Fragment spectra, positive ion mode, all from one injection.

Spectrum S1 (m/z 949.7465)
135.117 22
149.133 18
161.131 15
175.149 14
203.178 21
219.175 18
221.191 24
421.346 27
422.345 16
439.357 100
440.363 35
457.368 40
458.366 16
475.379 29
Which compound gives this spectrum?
Ion formula probably C60H101O8+. RT 4.7 min.
Annotated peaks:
475.379: C30H51O4+
457.368: C30H49O3+
439.357: C30H47O2+
421.346: C30H45O+
221.191: C15H25O+
219.175: C15H23O+
203.178: C15H23+
149.133: C11H17+
135.117: C10H15+

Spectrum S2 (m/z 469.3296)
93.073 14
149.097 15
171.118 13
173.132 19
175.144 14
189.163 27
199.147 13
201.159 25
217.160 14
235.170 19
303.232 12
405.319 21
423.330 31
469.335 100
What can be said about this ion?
The ion at 235.170 would be the monomer if this is a proton-bound dimer. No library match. Formula: undetermined. Fragments with one fitting formula: 173.132 C13H17+. RT 3.4 min.

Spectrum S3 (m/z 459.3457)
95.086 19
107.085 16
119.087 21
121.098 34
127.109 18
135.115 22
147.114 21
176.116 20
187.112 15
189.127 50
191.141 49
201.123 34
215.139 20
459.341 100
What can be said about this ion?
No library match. Formula: undetermined. Fragments with one fitting formula: 107.085 C8H11+, 95.086 C7H11+. RT 4.0 min.

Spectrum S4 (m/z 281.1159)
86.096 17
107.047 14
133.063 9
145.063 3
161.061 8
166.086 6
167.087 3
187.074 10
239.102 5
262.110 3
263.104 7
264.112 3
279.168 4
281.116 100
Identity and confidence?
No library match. Tentative formulas, best first: C13H18ClN4O+ 0.15. Fragments with one fitting formula: 86.096 C5H12N+. Commonly read as 86.096 (leucine or isoleucine immonium), though other structures fit. RT 2.7 min.

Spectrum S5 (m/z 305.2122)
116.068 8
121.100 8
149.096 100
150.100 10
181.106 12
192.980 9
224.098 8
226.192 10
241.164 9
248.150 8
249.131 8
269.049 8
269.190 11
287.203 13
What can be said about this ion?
C19H29O3+; most likely C19H28O3 as [M+H]+. No structure assigned. This scan alone may not settle the call. RT 3.4 min.
Annotated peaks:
269.190: C19H25O+ (2 H2O lost)
149.096: C10H13O+ (C9H16O2 lost)
121.100: C9H13+ (C10H16O3 lost)

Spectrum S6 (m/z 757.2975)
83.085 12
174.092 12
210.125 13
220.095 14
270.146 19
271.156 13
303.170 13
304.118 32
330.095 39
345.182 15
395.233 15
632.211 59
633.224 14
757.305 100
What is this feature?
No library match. Formula: undetermined. Fragments with one fitting formula: 83.085 C6H11+. RT 3.1 min.

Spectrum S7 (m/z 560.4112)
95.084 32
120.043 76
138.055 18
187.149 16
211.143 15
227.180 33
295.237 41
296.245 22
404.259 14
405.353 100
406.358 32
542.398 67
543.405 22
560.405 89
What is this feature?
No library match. Formula: undetermined. Mass differences fit H2O to 542.398. Fragments with one fitting formula: 138.055 C7H8NO2+. RT 8.2 min.

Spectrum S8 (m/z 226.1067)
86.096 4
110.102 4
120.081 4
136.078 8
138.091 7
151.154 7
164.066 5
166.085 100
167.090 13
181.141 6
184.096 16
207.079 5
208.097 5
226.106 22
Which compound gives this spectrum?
C11H16NO4+; most likely C11H15NO4 as [M+H]+. No structure assigned. RT 2.5 min.
Annotated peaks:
226.106: precursor
208.097: C11H14NO3+ (H2O lost)
184.096: C9H14NO3+ (C2H2O lost)
166.085: C9H12NO2+ (C2H4O2 lost)
138.091: C8H12NO+ (C3H4O3 lost)
86.096: C5H12N+ (C6H4O4 lost)

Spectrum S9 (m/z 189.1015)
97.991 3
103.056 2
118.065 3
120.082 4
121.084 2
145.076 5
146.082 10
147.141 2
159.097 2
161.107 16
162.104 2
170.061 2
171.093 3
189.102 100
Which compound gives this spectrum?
Ion formula C11H13N2O+; adduct and structure open. Another ion of the same compound would help confirm this. RT 2.8 min.

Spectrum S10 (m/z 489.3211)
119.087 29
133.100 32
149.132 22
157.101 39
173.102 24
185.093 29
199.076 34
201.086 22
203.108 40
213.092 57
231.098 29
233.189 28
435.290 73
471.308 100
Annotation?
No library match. Formula: undetermined. Mass differences fit H2O to 471.308, 3 H2O to 435.290. Fragments with one fitting formula: 157.101 C12H13+, 149.132 C11H17+. RT 3.1 min.

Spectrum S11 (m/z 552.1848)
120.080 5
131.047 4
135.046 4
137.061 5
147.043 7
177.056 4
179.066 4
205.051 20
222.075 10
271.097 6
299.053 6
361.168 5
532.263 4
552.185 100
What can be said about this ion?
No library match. Formula: undetermined. Fragments with one fitting formula: 120.080 C8H10N+. Commonly read as 120.080 (phenylalanine immonium), though other structures fit. RT 2.7 min.

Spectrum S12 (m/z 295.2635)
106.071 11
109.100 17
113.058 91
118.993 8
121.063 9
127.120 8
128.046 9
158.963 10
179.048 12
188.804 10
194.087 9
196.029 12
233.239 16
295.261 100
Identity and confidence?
Ion formula probably C19H35O2+. Much of the strong signal is not assigned to this ion. RT 5.9 min.

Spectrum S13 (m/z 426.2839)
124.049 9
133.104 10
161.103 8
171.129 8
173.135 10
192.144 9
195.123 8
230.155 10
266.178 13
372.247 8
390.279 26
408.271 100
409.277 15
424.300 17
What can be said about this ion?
Ion formula probably C23H40NO6+. RT 3.2 min.
Annotated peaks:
408.271: C23H38NO5+ (H2O lost)
230.155: C15H20NO+ (C8H20O5 lost)
195.123: C8H19O5+

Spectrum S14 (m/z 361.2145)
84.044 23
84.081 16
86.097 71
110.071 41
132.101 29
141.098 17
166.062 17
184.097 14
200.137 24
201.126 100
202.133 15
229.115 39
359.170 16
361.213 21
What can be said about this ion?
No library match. Formula: undetermined. Fragments with one fitting formula: 86.097 C5H12N+, 84.081 C5H10N+, 84.044 C4H6NO+. Commonly read as 86.097 (leucine or isoleucine immonium), 84.081 (lysine or pipecolate immonium), 84.044 (glutamate or glutamine fragment), though other structures fit. RT 2.5 min.

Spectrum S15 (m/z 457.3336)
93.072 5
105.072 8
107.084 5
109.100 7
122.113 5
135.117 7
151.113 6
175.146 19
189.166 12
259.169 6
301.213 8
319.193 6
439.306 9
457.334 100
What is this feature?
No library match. Formula: undetermined. Fragments with one fitting formula: 135.117 C10H15+. RT 5.0 min.

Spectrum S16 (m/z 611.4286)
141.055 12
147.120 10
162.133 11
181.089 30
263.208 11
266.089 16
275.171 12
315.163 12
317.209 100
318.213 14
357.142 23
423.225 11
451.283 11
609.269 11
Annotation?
Ion formula C36H60NaO6+; adduct and structure open. Another ion of the same compound would help confirm this. RT 4.9 min.

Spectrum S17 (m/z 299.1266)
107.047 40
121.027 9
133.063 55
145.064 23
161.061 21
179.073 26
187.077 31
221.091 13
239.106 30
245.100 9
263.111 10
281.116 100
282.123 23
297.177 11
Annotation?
[M+H]+ of C18H18O4; a weak lead is Enterolactone, O=C1OCC(Cc2cccc(O)c2)C1Cc1cccc(O)c1 or something close to it. RT 2.7 min.

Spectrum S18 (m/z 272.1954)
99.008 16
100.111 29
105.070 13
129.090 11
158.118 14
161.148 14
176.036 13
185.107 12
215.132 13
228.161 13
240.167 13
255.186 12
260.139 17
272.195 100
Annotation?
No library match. Formula: undetermined. Fragments with one fitting formula: 158.118 C8H16NO2+, 99.008 C4H3O3+. RT 2.7 min.

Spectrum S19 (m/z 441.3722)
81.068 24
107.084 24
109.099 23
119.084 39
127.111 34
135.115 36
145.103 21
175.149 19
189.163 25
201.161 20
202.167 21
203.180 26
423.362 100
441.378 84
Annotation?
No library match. Formula: undetermined. Mass differences fit H2O to 423.362. RT 4.0 min.

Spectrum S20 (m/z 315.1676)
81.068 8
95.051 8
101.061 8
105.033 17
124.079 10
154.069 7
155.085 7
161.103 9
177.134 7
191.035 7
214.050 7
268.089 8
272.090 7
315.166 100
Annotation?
Ion formula C16H24N2NaO3+; adduct and structure open. Another ion of the same compound would help confirm this. RT 2.9 min.

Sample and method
Species: Homo sapiens
Acquired on: maXis
Study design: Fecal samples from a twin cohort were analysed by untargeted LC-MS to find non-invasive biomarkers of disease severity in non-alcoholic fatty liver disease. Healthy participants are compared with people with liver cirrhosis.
This injection: clinical group: healthy; extract: methanol-water (1:1); material: feces; method: reverse phase C18, ESI positive, maXis II
Study: twin study
Repository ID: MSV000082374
